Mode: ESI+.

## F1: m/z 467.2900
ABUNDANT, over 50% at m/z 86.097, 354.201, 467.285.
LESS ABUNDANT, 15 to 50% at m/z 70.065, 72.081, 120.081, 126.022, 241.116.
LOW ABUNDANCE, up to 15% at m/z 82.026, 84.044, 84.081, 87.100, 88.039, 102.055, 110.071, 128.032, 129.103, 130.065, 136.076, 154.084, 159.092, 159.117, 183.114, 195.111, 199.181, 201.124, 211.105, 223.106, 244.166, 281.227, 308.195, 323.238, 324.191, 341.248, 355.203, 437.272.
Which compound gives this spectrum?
Small ions: 159.117 C12H15+, 159.092 C10H11N2+, 136.076 C8H10NO+, 120.081 C8H10N+, 110.071 C5H8N3+, 102.055 C4H8NO2+, 86.097 C5H12N+, 84.081 C5H10N+, 84.044 C4H6NO+, 72.081 C4H10N+, 70.065 C4H8N+. Commonly read as 120.081 (phenylalanine immonium), 86.097 (leucine or isoleucine immonium), 70.065 (proline immonium), though other structures fit. tR 3.3 min.

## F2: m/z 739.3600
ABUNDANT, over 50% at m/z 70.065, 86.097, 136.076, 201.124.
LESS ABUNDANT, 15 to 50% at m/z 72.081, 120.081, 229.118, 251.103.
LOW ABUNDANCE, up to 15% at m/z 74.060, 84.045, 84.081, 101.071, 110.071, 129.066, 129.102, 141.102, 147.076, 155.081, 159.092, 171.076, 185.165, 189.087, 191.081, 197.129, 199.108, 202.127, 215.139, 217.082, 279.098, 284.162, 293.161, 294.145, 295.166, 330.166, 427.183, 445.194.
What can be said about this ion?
Formula candidates: C31H55N4O16+ (score 0.29, explains 97%). Small ions: 159.092 C10H11N2+, 141.102 C7H13N2O+, 136.076 C8H10NO+, 120.081 C8H10N+, 110.071 C5H8N3+, 86.097 C5H12N+, 84.081 C5H10N+, 84.045 C4H6NO+, 74.060 C3H8NO+, 72.081 C4H10N+, 70.065 C4H8N+. Commonly read as 136.076 (tyrosine immonium), 120.081 (phenylalanine immonium), 86.097 (leucine or isoleucine immonium), though other structures fit. tR 3.3 min.

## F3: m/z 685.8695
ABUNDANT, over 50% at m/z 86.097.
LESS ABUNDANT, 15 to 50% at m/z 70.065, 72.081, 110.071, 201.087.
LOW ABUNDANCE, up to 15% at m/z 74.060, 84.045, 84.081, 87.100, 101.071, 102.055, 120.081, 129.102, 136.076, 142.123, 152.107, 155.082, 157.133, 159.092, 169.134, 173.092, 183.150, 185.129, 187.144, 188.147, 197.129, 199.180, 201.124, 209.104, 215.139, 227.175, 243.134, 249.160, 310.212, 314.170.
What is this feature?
Small ions: 173.092 C7H13N2O3+, 159.092 C10H11N2+, 155.082 C7H11N2O2+, 142.123 C8H16NO+, 136.076 C8H10NO+, 110.071 C5H8N3+, 101.071 C4H9N2O+, 86.097 C5H12N+, 84.045 C4H6NO+, 72.081 C4H10N+, 70.065 C4H8N+. Commonly read as 110.071 (histidine immonium), 86.097 (leucine or isoleucine immonium), 70.065 (proline immonium), though other structures fit. tR 3.4 min.

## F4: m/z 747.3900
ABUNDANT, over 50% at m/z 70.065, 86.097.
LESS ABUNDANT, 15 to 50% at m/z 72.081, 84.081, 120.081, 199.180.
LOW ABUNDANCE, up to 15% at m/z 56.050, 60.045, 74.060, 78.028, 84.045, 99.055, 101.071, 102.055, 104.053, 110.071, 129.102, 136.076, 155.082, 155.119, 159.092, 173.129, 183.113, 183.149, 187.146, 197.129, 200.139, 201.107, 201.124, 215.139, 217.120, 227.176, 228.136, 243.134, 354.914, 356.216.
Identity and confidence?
Small ions: 159.092 C10H11N2+, 120.081 C8H10N+, 110.071 C5H8N3+, 102.055 C4H8NO2+, 86.097 C5H12N+, 84.081 C5H10N+, 84.045 C4H6NO+, 72.081 C4H10N+, 70.065 C4H8N+. Commonly read as 120.081 (phenylalanine immonium), 86.097 (leucine or isoleucine immonium), 84.081 (lysine or pipecolate immonium), though other structures fit. tR 3.5 min.

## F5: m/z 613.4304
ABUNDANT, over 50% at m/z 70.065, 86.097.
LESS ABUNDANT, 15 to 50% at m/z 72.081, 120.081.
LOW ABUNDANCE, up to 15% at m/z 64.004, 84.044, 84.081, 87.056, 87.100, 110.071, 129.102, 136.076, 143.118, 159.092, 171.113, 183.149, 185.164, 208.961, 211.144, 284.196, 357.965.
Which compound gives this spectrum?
Small ions: 143.118 C7H15N2O+, 120.081 C8H10N+, 110.071 C5H8N3+, 86.097 C5H12N+, 84.081 C5H10N+, 72.081 C4H10N+, 70.065 C4H8N+. Commonly read as 120.081 (phenylalanine immonium), 86.097 (leucine or isoleucine immonium), 70.065 (proline immonium), though other structures fit. tR 3.7 min.

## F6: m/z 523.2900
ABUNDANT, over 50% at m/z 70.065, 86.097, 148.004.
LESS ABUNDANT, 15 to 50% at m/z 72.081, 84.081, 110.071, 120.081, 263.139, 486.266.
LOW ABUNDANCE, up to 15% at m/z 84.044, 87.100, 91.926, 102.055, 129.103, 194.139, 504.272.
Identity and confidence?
Small ions: 120.081 C8H10N+, 110.071 C5H8N3+, 102.055 C4H8NO2+, 86.097 C5H12N+, 84.081 C5H10N+, 84.044 C4H6NO+, 72.081 C4H10N+, 70.065 C4H8N+. Commonly read as 120.081 (phenylalanine immonium), 110.071 (histidine immonium), 86.097 (leucine or isoleucine immonium), though other structures fit. tR 3.9 min.

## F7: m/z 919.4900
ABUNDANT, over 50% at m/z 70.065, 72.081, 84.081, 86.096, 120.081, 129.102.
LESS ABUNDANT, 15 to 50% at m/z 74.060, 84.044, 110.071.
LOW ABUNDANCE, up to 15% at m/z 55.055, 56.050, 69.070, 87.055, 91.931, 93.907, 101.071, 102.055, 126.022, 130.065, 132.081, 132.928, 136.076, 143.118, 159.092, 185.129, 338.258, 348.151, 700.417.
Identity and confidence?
Small ions: 159.092 C10H11N2+, 143.118 C7H15N2O+, 136.076 C8H10NO+, 132.081 C9H10N+, 130.065 C9H8N+, 120.081 C8H10N+, 110.071 C5H8N3+, 102.055 C4H8NO2+, 101.071 C4H9N2O+, 87.055 C3H7N2O+, 86.096 C5H12N+, 84.081 C5H10N+, 84.044 C4H6NO+, 74.060 C3H8NO+, 72.081 C4H10N+, 70.065 C4H8N+, 69.070 C5H9+, 56.050 C3H6N+, 55.055 C4H7+. Commonly read as 120.081 (phenylalanine immonium), 110.071 (histidine immonium), 86.096 (leucine or isoleucine immonium), though other structures fit. tR 4.0 min.

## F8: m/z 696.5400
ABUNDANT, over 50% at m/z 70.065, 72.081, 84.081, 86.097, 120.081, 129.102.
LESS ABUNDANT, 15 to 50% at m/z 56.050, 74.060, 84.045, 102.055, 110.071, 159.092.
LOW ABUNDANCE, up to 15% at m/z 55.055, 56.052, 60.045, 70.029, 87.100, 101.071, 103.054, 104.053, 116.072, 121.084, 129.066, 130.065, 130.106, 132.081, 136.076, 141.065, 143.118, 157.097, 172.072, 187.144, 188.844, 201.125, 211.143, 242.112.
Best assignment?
Small ions: 159.092 C10H11N2+, 143.118 C7H15N2O+, 136.076 C8H10NO+, 130.065 C9H8N+, 120.081 C8H10N+, 110.071 C5H8N3+, 102.055 C4H8NO2+, 101.071 C4H9N2O+, 86.097 C5H12N+, 84.081 C5H10N+, 84.045 C4H6NO+, 74.060 C3H8NO+, 72.081 C4H10N+, 70.065 C4H8N+, 56.050 C3H6N+, 55.055 C4H7+. Commonly read as 159.092 (tryptophan immonium), 120.081 (phenylalanine immonium), 110.071 (histidine immonium), though other structures fit. tR 4.0 min.

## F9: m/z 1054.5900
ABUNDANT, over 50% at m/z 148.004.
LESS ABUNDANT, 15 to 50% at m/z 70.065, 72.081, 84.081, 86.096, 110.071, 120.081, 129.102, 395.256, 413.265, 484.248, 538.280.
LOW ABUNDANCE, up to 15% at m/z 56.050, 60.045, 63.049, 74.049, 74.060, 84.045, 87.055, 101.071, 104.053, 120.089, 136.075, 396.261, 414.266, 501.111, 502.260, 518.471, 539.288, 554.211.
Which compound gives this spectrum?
Small ions: 120.081 C8H10N+, 110.071 C5H8N3+, 101.071 C4H9N2O+, 87.055 C3H7N2O+, 86.096 C5H12N+, 84.081 C5H10N+, 84.045 C4H6NO+, 74.060 C3H8NO+, 72.081 C4H10N+, 70.065 C4H8N+. Commonly read as 120.081 (phenylalanine immonium), 110.071 (histidine immonium), 86.096 (leucine or isoleucine immonium), though other structures fit. tR 4.2 min.

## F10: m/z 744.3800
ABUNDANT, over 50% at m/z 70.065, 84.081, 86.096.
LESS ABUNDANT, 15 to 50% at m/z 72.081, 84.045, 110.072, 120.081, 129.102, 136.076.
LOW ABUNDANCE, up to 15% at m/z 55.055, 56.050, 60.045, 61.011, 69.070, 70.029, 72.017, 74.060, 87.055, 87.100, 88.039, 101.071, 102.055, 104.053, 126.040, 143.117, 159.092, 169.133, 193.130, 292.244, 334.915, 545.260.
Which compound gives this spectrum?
Small ions: 159.092 C10H11N2+, 136.076 C8H10NO+, 120.081 C8H10N+, 102.055 C4H8NO2+, 101.071 C4H9N2O+, 86.096 C5H12N+, 84.081 C5H10N+, 84.045 C4H6NO+, 74.060 C3H8NO+, 72.081 C4H10N+, 70.065 C4H8N+, 56.050 C3H6N+. Commonly read as 136.076 (tyrosine immonium), 120.081 (phenylalanine immonium), 86.096 (leucine or isoleucine immonium), though other structures fit. tR 4.6 min.

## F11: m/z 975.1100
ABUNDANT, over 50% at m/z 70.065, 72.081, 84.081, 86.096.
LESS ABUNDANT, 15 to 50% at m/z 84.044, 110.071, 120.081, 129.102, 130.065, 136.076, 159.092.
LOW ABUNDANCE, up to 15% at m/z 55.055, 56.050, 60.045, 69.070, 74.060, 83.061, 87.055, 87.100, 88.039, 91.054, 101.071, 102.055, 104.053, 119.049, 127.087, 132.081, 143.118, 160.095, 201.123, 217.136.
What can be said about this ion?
Small ions: 159.092 C10H11N2+, 136.076 C8H10NO+, 132.081 C9H10N+, 130.065 C9H8N+, 120.081 C8H10N+, 110.071 C5H8N3+, 102.055 C4H8NO2+, 101.071 C4H9N2O+, 87.055 C3H7N2O+, 86.096 C5H12N+, 84.081 C5H10N+, 84.044 C4H6NO+, 74.060 C3H8NO+, 72.081 C4H10N+, 70.065 C4H8N+, 69.070 C5H9+, 60.045 C2H6NO+, 56.050 C3H6N+, 55.055 C4H7+. Commonly read as 159.092 (tryptophan immonium), 136.076 (tyrosine immonium), 130.065 (indole methylene), though other structures fit. tR 4.6 min.

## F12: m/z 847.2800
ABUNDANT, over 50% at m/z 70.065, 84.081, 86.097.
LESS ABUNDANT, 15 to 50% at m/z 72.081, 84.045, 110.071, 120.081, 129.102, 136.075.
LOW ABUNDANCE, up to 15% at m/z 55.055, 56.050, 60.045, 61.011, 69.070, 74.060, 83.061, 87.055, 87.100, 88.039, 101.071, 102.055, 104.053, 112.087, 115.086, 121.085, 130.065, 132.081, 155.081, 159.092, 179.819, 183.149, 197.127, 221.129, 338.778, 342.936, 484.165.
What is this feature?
Small ions: 159.092 C10H11N2+, 136.075 C8H10NO+, 120.081 C8H10N+, 110.071 C5H8N3+, 102.055 C4H8NO2+, 101.071 C4H9N2O+, 87.055 C3H7N2O+, 86.097 C5H12N+, 84.081 C5H10N+, 84.045 C4H6NO+, 74.060 C3H8NO+, 72.081 C4H10N+, 70.065 C4H8N+, 69.070 C5H9+, 56.050 C3H6N+, 55.055 C4H7+. Commonly read as 136.075 (tyrosine immonium), 120.081 (phenylalanine immonium), 110.071 (histidine immonium), though other structures fit. tR 4.7 min.

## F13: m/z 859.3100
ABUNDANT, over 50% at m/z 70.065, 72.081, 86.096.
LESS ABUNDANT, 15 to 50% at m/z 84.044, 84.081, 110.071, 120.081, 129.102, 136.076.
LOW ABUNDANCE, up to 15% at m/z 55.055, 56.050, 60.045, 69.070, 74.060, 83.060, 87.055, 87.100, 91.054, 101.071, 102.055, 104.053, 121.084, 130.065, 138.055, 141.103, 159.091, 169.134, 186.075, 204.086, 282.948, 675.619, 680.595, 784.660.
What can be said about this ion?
Small ions: 136.076 C8H10NO+, 120.081 C8H10N+, 110.071 C5H8N3+, 101.071 C4H9N2O+, 87.055 C3H7N2O+, 86.096 C5H12N+, 84.081 C5H10N+, 84.044 C4H6NO+, 74.060 C3H8NO+, 72.081 C4H10N+, 70.065 C4H8N+, 56.050 C3H6N+, 55.055 C4H7+. Commonly read as 136.076 (tyrosine immonium), 120.081 (phenylalanine immonium), 110.071 (histidine immonium), though other structures fit. tR 4.8 min.

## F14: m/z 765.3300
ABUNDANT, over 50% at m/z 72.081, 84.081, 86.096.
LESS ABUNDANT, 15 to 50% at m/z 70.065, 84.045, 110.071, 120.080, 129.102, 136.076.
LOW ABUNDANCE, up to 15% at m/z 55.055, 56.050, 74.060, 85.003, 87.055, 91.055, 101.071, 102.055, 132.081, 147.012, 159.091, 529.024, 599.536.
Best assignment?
Small ions: 136.076 C8H10NO+, 132.081 C9H10N+, 120.080 C8H10N+, 110.071 C5H8N3+, 102.055 C4H8NO2+, 101.071 C4H9N2O+, 91.055 C7H7+, 87.055 C3H7N2O+, 86.096 C5H12N+, 84.081 C5H10N+, 84.045 C4H6NO+, 72.081 C4H10N+, 70.065 C4H8N+, 56.050 C3H6N+, 55.055 C4H7+. Commonly read as 136.076 (tyrosine immonium), 120.080 (phenylalanine immonium), 110.071 (histidine immonium), though other structures fit. tR 5.3 min.

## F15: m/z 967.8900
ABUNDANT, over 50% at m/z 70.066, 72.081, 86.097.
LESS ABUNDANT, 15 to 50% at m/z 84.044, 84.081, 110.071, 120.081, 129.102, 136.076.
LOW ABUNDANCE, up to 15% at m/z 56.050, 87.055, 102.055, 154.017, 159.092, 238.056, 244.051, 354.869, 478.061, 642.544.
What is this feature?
Small ions: 136.076 C8H10NO+, 120.081 C8H10N+, 110.071 C5H8N3+, 102.055 C4H8NO2+, 87.055 C3H7N2O+, 86.097 C5H12N+, 84.081 C5H10N+, 84.044 C4H6NO+, 72.081 C4H10N+, 70.066 C4H8N+, 56.050 C3H6N+. Commonly read as 136.076 (tyrosine immonium), 120.081 (phenylalanine immonium), 110.071 (histidine immonium), though other structures fit. tR 5.6 min.

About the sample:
Sample origin: Mus musculus
Mass spectrometer: Q Exactive
Preparation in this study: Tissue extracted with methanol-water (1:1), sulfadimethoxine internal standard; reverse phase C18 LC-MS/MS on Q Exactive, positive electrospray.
Extract: methanol-water (1:1)
Material: duodenum
Method: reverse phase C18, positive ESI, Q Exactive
Study: ABX 3D Mouse Plates 1-16
